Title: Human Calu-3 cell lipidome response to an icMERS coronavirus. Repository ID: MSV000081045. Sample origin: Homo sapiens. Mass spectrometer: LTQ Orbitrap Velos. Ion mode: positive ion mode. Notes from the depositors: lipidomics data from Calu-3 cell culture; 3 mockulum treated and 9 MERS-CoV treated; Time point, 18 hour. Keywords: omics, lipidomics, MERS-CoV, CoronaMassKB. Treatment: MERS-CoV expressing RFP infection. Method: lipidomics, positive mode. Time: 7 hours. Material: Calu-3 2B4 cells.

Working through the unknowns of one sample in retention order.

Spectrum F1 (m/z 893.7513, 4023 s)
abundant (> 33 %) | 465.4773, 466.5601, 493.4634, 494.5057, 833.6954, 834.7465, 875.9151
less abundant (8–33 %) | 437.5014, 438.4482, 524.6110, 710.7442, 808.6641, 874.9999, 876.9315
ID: Best ion formula, uncertain: C53H101N2O8+. Another ion of the same compound would help confirm this.

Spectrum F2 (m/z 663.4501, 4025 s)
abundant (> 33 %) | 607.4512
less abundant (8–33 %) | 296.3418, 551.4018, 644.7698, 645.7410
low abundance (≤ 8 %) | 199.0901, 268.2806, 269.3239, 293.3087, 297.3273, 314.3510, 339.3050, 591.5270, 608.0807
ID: Composition C42H64O4P+; not identified further. This scan alone may not settle the call. Some main peaks are unassigned, so the spectrum may be mixed.

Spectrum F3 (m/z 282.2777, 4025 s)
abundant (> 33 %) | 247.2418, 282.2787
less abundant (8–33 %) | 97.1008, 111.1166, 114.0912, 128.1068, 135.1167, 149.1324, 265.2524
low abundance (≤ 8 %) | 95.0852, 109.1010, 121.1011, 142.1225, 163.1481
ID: A weak lead: FA 18:1 amide, C18H35NO, [M+H]+.
Peak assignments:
  95.0852 C7H11+
  97.1008 C7H13+
  109.1010 C8H13+
  111.1166 C8H15+
  114.0912 C6H12NO+
  121.1011 C9H13+
  128.1068 C7H14NO+
  135.1167 C10H15+
  142.1225 C8H16NO+
  149.1324 C11H17+
  247.2418 C18H31+ loss of H2O + NH3
  265.2524 C18H33O+ loss of NH3
  282.2787 precursor

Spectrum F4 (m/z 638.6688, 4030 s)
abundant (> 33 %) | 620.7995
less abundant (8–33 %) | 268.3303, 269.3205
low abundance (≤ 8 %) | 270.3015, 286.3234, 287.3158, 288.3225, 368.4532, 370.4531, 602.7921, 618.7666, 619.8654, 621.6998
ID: Likely inorganic or metal-containing ion.

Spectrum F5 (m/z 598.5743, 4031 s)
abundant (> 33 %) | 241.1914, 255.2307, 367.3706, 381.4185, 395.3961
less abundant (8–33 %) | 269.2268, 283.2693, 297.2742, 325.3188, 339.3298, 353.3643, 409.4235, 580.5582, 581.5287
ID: Best ion formula, uncertain: C37H76NO4+.

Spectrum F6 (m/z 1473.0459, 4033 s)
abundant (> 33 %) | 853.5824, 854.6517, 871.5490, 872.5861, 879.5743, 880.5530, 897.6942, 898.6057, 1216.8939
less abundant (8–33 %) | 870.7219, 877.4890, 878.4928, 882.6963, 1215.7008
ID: Best ion formula, uncertain: C81H152NO17P2+. Some main peaks are unassigned, so the spectrum may be mixed.

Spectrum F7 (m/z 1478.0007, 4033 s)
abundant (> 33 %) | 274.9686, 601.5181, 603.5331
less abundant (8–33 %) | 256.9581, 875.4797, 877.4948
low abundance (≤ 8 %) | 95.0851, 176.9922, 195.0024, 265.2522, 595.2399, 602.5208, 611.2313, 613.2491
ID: A weak lead: CL 72:5, C81H148O17P2, [M+Na]+. Some main peaks are unassigned, so the spectrum may be mixed.

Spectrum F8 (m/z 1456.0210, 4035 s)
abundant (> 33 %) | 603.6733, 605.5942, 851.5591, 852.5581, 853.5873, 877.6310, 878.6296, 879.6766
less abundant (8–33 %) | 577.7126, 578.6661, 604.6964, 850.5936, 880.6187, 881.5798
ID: Best ion formula, uncertain: C81H149O17P2+. Another ion of the same compound would help confirm this. Some main peaks are unassigned, so the spectrum may be mixed.

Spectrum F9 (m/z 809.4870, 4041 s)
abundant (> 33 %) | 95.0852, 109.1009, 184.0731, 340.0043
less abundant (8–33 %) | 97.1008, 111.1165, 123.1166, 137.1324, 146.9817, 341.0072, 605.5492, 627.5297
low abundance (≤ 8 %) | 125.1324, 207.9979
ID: Small ions: 137.1324 C10H17+, 125.1324 C9H17+, 123.1166 C9H15+, 111.1165 C8H15+, 109.1009 C8H13+, 97.1008 C7H13+, 95.0852 C7H11+. No formula scored well. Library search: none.

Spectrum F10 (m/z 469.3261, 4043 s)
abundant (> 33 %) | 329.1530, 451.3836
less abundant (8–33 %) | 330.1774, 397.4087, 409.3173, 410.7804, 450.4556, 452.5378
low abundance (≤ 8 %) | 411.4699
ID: Composition C28H46NaO4+; not identified further. This scan alone may not settle the call.

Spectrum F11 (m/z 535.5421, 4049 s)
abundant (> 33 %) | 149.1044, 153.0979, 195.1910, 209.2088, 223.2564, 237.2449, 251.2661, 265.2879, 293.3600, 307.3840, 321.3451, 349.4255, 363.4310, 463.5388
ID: Likely inorganic or metal-containing ion. This scan alone may not settle the call.

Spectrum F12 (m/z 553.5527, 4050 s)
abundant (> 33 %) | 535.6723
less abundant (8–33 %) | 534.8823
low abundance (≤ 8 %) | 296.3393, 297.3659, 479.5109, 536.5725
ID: Best ion formula, uncertain: C36H73O3+. Another ion of the same compound would help confirm this.

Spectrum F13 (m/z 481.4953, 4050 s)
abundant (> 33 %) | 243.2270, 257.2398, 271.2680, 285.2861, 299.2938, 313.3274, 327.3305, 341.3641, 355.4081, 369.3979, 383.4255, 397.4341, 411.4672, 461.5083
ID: Best ion formula, uncertain: C32H65O2+. This scan alone may not settle the call. Some main peaks are unassigned, so the spectrum may be mixed.

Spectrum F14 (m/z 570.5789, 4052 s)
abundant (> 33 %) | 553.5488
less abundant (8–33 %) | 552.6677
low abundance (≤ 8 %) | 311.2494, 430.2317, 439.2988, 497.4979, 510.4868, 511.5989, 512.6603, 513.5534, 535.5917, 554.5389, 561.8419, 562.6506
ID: Best ion formula, uncertain: C36H76NO3+.

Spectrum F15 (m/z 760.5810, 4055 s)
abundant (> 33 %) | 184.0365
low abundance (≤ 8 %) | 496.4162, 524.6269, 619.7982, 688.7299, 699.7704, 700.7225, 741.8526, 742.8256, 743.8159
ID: A weak lead: PC 34:1, C42H82NO8P, [M+H]+. This scan alone may not settle the call.
Peak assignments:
  184.0365 C4H11NO5P+

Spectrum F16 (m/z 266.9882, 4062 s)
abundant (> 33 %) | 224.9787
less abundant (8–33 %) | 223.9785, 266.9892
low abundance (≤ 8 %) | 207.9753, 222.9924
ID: Likely inorganic or metal-containing ion.

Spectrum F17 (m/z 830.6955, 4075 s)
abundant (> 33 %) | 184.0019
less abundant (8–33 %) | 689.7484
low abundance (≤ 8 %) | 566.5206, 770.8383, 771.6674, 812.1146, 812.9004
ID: Best ion formula, uncertain: C48H97NO7P+. This scan alone may not settle the call.

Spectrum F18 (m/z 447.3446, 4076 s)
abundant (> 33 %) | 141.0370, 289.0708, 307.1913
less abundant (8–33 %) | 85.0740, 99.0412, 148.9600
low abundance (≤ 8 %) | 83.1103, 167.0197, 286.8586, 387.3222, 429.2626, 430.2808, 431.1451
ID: Best ion formula, uncertain: C28H47O4+. This scan alone may not settle the call. Some main peaks are unassigned, so the spectrum may be mixed.

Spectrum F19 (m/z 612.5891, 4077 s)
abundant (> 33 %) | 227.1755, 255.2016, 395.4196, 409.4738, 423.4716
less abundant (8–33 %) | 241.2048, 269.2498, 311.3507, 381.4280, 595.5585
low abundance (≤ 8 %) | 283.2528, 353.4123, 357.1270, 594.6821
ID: Best ion formula, uncertain: C38H78NO4+. Some main peaks are unassigned, so the spectrum may be mixed.

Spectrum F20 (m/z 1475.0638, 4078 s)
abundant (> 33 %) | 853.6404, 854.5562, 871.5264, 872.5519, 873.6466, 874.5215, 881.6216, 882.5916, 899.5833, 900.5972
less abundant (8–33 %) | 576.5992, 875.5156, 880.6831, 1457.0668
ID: Best ion formula, uncertain: C81H154NO17P2+. This scan alone may not settle the call. Some main peaks are unassigned, so the spectrum may be mixed.

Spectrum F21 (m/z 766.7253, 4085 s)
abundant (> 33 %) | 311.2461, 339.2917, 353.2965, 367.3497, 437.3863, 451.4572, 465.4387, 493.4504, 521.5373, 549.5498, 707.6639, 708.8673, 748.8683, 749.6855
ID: Best ion formula, uncertain: C48H96NO5+.

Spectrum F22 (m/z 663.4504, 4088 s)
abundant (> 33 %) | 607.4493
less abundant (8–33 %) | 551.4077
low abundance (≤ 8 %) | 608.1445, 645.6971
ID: Composition C42H64O4P+; not identified further. This scan alone may not settle the call. Some main peaks are unassigned, so the spectrum may be mixed.

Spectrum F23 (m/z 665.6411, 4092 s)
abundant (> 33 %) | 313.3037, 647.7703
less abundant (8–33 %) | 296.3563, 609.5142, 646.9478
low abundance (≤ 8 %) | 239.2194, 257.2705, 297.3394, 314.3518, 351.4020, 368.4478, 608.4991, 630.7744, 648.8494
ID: Best ion formula, uncertain: C43H85O4+. Another ion of the same compound would help confirm this. Some main peaks are unassigned, so the spectrum may be mixed.

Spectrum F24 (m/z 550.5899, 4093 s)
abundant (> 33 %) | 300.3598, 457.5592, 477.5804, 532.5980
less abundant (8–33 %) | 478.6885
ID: Best ion formula, uncertain: C37H76NO+. This scan alone may not settle the call.

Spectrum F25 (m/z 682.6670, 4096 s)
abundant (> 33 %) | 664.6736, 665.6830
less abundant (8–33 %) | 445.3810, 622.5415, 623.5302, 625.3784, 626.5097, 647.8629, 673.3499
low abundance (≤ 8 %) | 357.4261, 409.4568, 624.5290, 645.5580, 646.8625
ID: Likely inorganic or metal-containing ion.

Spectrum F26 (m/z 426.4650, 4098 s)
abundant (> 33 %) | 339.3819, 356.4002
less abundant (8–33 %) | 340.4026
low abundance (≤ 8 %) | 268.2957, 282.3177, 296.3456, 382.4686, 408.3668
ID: Composition C28H60NO+; not identified further. This scan alone may not settle the call.

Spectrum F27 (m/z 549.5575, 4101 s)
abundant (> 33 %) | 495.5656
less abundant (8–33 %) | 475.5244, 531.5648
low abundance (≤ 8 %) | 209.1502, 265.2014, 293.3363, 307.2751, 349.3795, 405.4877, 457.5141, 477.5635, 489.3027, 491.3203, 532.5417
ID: Best ion formula, uncertain: C37H73O2+. This scan alone may not settle the call. Some main peaks are unassigned, so the spectrum may be mixed.

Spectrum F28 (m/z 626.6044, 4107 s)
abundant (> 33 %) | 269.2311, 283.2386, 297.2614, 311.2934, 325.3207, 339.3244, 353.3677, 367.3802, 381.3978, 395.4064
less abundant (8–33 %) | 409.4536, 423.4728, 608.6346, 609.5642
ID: Best ion formula, uncertain: C39H80NO4+.

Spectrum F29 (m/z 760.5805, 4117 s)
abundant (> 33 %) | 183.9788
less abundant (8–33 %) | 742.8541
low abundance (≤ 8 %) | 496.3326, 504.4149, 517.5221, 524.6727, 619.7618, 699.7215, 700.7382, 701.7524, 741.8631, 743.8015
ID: Ion C42H83NO8P+, likely [M+H]+ of C42H82NO8P; structure open. Class: Glycerophospholipids. This scan alone may not settle the call.
